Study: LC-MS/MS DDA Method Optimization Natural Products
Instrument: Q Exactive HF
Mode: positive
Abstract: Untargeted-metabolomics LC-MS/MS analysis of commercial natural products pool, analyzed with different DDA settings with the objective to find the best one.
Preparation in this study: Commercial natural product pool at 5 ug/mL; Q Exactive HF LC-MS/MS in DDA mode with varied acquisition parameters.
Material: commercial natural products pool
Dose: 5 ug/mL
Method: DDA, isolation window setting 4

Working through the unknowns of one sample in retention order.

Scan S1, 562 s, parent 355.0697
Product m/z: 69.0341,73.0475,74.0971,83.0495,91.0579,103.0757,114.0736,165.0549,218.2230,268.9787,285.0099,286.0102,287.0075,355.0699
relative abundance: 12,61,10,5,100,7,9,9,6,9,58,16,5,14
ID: Reads as siloxane background ion. Estimated probability 0.95.

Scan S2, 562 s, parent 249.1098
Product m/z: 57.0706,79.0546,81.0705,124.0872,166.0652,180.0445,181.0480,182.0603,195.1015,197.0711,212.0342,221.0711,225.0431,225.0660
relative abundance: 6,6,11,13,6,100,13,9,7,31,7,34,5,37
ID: Tentative composition C12H18NaO4+. This spectrum alone may not be enough to confirm it. Much of the strong signal is not assigned to this ion.

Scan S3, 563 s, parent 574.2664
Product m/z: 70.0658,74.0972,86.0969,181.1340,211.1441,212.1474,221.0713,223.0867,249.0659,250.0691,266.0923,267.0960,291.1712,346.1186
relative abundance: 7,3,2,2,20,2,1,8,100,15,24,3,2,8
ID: Tentative composition C31H36N5O6+. Estimated probability 0.50.

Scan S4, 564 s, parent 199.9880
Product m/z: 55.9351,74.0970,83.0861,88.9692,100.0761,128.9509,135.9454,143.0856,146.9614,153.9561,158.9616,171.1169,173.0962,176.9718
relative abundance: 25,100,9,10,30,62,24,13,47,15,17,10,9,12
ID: Reads as inorganic or metal-containing ion. Estimated probability 0.80.

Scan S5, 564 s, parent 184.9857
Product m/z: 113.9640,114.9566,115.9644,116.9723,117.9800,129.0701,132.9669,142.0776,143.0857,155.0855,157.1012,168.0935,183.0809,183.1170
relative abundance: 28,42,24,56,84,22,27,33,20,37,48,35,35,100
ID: Reads as inorganic or metal-containing ion. A better scan would help confirm this. Estimated probability 0.78.

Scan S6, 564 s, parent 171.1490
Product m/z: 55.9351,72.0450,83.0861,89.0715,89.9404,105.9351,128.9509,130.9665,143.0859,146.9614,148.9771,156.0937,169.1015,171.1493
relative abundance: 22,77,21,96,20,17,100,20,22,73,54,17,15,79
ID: Likely formula C9H18N2O ([M+H]+, ion C9H19N2O+).

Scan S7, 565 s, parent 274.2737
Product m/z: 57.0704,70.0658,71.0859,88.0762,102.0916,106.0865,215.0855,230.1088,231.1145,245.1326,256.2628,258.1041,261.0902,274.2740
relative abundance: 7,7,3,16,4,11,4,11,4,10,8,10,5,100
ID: The ion is C16H36NO2+.

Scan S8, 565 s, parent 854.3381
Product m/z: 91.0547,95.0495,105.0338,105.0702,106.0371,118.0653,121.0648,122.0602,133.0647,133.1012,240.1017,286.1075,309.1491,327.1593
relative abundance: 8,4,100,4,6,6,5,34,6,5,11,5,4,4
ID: [M+H]+ of C47H51NO14; best candidate, uncertain: Paclitaxel, CC(=O)OC1C(=O)C2(C)C(O)CC3OCC3(OC(C)=O)C2C(OC(=O)c2ccccc2)C2(O)CC(OC(=O)C(O)C(NC(=O)c3ccccc3)c3ccccc3)C(C)=C1C2(C)C. Likely class: Prenol lipids. Estimated probability 0.53.
Candidates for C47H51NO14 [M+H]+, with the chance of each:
  0.53 Paclitaxel, CC(=O)OC1C(=O)C2(C)C(O)CC3OCC3(OC(C)=O)C2C(OC(=O)c2ccccc2)C2(O)CC(OC(=O)C(O)C(NC(=O)c3ccccc3)c3ccccc3)C(C)=C1C2(C)C
  0.05 CC(=O)OC1C(=O)C2(C)C(O)CC3OCC3(OC(=O)c3ccccc3)C2C(OC(C)=O)C2(O)CC(OC(=O)C(O)C(NC(=O)c3ccccc3)c3ccccc3)C(C)=C1C2(C)C
  0.42 not listed

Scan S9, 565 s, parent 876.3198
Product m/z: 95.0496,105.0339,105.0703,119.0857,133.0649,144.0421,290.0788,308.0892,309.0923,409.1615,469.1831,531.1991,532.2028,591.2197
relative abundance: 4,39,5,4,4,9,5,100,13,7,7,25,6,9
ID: [M+Na]+ of C47H51NO14; best candidate, uncertain: Paclitaxel, CC(=O)OC1C(=O)C2(C)C(O)CC3OCC3(OC(C)=O)C2C(OC(=O)c2ccccc2)C2(O)CC(OC(=O)C(O)C(NC(=O)c3ccccc3)c3ccccc3)C(C)=C1C2(C)C. Likely class: Prenol lipids. Estimated probability 0.56.
Candidates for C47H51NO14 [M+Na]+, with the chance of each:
  0.56 Paclitaxel, CC(=O)OC1C(=O)C2(C)C(O)CC3OCC3(OC(C)=O)C2C(OC(=O)c2ccccc2)C2(O)CC(OC(=O)C(O)C(NC(=O)c3ccccc3)c3ccccc3)C(C)=C1C2(C)C
  0.05 CC(=O)OC1C(=O)C2(C)C(O)CC3OCC3(OC(=O)c3ccccc3)C2C(OC(C)=O)C2(O)CC(OC(=O)C(O)C(NC(=O)c3ccccc3)c3ccccc3)C(C)=C1C2(C)C
  0.04 CC(=O)OC1C(=O)C2(C)C(O)CC(OC(C)=O)C3(CO3)C2C(OC(=O)c2ccccc2)C2(O)CC(OC(=O)C(O)C(NC(=O)c3ccccc3)c3ccccc3)C(C)=C1C2(C)C
  0.35 not listed

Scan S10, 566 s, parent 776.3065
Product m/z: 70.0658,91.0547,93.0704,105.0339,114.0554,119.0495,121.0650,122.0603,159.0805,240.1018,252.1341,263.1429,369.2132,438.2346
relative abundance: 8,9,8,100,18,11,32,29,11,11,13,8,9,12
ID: Tentative composition C45H46NO11+. Estimated probability 0.74.
Candidates, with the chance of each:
  0.14 CC(=O)OC1C2=C(C)C(OC(=O)C(O)C(NC(=O)c3ccccc3)c3ccccc3)CC(O)(C(OC(=O)c3ccccc3)c3ccccc3C1OC(C)=O)C2(C)C as [M+H]+
  0.07 C=C1C2=CC(=O)C3(C)C(O)CC4OCC4(OC(C)=O)C3C(OC(=O)c3ccccc3)C(O)(CC1OC(=O)C(O)C(NC(=O)c1ccccc1)c1ccccc1)C2(C)C as [M+H-H2O]+
  0.79 not listed

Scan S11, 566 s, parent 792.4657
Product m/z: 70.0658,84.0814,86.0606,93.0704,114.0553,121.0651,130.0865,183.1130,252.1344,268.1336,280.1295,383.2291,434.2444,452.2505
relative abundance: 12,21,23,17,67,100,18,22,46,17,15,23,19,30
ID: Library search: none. No formula scored well. Fragments with one fitting formula: 130.0865 C6H12NO2+, 121.0651 C8H9O+, 114.0553 C5H8NO2+, 86.0606 C4H8NO+, 84.0814 C5H10N+. Commonly read as 84.0814 (lysine or pipecolate immonium), though other structures fit.

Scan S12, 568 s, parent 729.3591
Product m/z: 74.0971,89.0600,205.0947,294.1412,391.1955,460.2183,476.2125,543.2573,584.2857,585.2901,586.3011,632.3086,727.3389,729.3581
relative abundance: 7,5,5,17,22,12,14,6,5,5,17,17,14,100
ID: Tentative composition C37H50N6NaO8+. Estimated probability 0.51.

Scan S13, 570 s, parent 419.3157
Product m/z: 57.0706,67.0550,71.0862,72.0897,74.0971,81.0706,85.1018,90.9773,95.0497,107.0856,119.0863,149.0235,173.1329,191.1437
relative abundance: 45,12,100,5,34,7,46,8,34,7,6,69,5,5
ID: Likely formula C26H42O4 ([M+H]+, ion C26H43O4+). Likely class: Benzene and substituted derivatives. Estimated probability 0.93.
Candidates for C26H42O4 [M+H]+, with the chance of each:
  0.30 Diisononyl phthalate, CC(C)CCCCCCOC(=O)c1ccccc1C(=O)OCCCCCCC(C)C
  0.05 Bis(3,5,5-trimethylhexyl) phthalate, CC(CCOC(=O)c1ccccc1C(=O)OCCC(C)CC(C)(C)C)CC(C)(C)C
  0.03 bis(2,4-dimethylheptyl) benzene-1,2-dicarboxylate, CCCC(C)CC(C)COC(=O)c1ccccc1C(=O)OCC(C)CC(C)CCC
  0.62 not listed

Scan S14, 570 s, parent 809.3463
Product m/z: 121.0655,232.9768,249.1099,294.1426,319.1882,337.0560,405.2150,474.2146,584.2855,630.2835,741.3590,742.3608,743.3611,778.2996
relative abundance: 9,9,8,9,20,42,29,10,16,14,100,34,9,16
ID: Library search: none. No formula scored well. Fragments with one fitting formula: 121.0655 C8H9O+.

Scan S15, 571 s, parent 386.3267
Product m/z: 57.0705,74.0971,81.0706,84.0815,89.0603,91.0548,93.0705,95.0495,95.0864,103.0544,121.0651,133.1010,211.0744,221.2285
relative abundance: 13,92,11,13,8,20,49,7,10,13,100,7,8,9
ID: Tentative composition C22H44NO4+. Estimated probability 0.80.

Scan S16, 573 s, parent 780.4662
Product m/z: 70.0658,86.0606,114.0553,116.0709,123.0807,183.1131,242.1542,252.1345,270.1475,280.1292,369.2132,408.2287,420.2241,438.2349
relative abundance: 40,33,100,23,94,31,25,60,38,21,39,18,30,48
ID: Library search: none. No formula scored well. Fragments with one fitting formula: 123.0807 C8H11O+, 116.0709 C5H10NO2+, 114.0553 C5H8NO2+, 86.0606 C4H8NO+.

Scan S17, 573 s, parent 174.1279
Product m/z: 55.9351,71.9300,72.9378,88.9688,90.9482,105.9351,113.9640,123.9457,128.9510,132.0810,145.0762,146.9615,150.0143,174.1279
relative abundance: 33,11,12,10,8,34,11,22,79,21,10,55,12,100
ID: Tentative composition C12H16N+. Much of the strong signal is not assigned to this ion.

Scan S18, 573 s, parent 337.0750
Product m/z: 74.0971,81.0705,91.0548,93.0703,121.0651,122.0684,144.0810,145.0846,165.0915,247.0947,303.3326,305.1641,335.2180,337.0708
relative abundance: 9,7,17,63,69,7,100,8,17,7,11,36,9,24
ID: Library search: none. Candidate ion formulas, none certain: C11H14N4NaO7+ (score 0.13, explains 67%); C16H15ClFN2O3+ (score 0.10, explains 67%). Fragments with one fitting formula: 165.0915 C10H13O2+, 144.0810 C10H10N+, 121.0651 C8H9O+, 93.0703 C7H9+, 91.0548 C7H7+. Commonly read as 91.0548 (benzyl or tropylium), though other structures fit.

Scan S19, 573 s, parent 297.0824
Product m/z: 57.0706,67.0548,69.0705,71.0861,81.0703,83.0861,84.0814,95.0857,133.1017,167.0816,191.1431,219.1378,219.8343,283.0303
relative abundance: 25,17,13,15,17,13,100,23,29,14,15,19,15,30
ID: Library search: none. No formula scored well. Fragments with one fitting formula: 167.0816 C8H11N2O2+, 95.0857 C7H11+, 84.0814 C5H10N+, 81.0703 C6H9+, 71.0861 C5H11+. Commonly read as 84.0814 (lysine or pipecolate immonium), though other structures fit.

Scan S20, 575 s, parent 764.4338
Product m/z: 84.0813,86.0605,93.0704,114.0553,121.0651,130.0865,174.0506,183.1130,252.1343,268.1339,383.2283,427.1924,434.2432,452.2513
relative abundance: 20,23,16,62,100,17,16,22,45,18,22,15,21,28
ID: Tentative composition C40H58N7O8+. Estimated probability 0.56.

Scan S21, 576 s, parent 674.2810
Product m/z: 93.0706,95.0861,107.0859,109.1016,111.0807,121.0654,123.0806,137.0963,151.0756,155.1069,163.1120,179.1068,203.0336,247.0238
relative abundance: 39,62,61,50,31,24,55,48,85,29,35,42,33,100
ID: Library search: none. Candidate ion formulas, none certain: C34H44NO13+ (score 0.59, explains 91%). Fragments with one fitting formula: 151.0756 C9H11O2+, 123.0806 C8H11O+, 109.1016 C8H13+, 107.0859 C8H11+, 95.0861 C7H11+.

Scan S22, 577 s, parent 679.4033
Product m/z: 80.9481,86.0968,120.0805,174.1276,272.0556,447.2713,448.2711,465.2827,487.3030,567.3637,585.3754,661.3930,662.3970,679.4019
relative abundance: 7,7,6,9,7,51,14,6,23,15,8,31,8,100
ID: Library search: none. No formula scored well. Neutral losses: H2O to 661.3930. Fragments with one fitting formula: 174.1276 C12H16N+, 86.0968 C5H12N+.

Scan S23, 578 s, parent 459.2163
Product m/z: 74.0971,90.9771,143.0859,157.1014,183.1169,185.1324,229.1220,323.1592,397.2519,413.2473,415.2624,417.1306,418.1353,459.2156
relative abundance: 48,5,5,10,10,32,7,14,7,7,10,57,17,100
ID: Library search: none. No formula scored well. Fragments with one fitting formula: 157.1014 C12H13+, 143.0859 C11H11+.

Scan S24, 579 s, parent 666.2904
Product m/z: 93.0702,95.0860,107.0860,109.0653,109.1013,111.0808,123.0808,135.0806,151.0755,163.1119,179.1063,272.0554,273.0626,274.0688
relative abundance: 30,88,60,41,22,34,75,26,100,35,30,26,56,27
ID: Tentative composition C36H44NO11+. Estimated probability 0.83.

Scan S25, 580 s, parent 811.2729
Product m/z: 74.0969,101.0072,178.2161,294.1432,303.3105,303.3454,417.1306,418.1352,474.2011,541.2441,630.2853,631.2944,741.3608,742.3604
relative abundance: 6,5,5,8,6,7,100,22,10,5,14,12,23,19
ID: Tentative composition C46H44NaO12+. Estimated probability 0.61.

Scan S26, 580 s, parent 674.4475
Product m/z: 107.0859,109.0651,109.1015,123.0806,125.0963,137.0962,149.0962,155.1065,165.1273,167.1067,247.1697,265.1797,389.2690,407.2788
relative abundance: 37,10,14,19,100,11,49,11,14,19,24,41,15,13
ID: Tentatively Monensin B, COC(C(C)C(=O)O)C(C)C1OC2(CCC(C)(C3CCC(C)(C4OC(C5OC(O)(CO)C(C)CC5C)CC4C)O3)O2)CC(O)C1C or a related isomer (C35H60O11, [M+NH4]+). Likely class: Fatty Acyls. Estimated probability 0.52.
Candidates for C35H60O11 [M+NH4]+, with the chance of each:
  0.24 Monensin B, COC(C(C)C(=O)O)C(C)C1OC2(CCC(C)(C3CCC(C)(C4OC(C5OC(O)(CO)C(C)CC5C)CC4C)O3)O2)CC(O)C1C
  0.05 CCC1(C2OC(C3OC(O)(CO)C(C)CC3C)CC2C)CCC(C2(C)CCC3(CC(O)C(C)C(C(C)C(O)C(C)C(=O)O)O3)O2)O1
  0.71 not listed

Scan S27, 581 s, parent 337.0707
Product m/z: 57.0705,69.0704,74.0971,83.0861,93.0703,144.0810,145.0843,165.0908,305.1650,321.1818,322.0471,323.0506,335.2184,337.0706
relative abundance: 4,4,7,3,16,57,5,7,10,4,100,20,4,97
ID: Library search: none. No formula scored well. Fragments with one fitting formula: 144.0810 C10H10N+, 93.0703 C7H9+.

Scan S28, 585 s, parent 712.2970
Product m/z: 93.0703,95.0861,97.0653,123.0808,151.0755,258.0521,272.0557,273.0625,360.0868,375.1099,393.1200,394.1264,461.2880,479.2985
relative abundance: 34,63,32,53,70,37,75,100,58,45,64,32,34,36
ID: The ion is C37H46NO13+. Estimated probability 0.97.

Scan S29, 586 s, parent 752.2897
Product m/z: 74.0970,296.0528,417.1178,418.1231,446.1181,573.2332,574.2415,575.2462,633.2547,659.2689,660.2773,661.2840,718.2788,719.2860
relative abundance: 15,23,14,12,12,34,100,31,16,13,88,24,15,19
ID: Likely formula C37H47NO14 ([M+Na]+, ion C37H47NNaO14+). Estimated probability 0.84.
